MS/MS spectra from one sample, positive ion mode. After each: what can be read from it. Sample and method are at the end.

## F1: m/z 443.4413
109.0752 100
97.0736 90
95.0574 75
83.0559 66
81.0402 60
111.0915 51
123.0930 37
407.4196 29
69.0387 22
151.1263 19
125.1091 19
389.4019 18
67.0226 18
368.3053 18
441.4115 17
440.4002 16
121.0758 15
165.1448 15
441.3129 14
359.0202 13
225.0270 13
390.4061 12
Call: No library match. No confident formula. By mass alone: 111.0915 C6H11N2+. RT 7.4 min.

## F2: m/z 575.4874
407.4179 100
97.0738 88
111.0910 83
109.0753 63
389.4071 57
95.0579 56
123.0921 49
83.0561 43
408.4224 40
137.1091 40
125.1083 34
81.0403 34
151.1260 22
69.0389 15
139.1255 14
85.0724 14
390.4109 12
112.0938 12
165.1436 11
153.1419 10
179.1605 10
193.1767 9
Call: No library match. No confident formula. By mass alone: 125.1083 C7H13N2+, 123.0921 C7H11N2+. RT 7.4 min.

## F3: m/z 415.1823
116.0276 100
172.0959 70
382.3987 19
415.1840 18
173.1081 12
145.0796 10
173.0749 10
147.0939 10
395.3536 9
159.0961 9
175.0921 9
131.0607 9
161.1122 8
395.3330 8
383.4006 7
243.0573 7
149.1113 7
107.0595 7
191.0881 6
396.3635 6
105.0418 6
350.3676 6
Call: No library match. Formula candidates: C21H27N4O3S+ (score 0.12, explains 70%). RT 7.4 min.

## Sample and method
Source: Rivulariaceae (cyanobacteria)
Acquired on: maXis
Sample metadata: method: C18 reversed phase LC-MS/MS, maXis Q-TOF, ESI; extract: crude extract
Title: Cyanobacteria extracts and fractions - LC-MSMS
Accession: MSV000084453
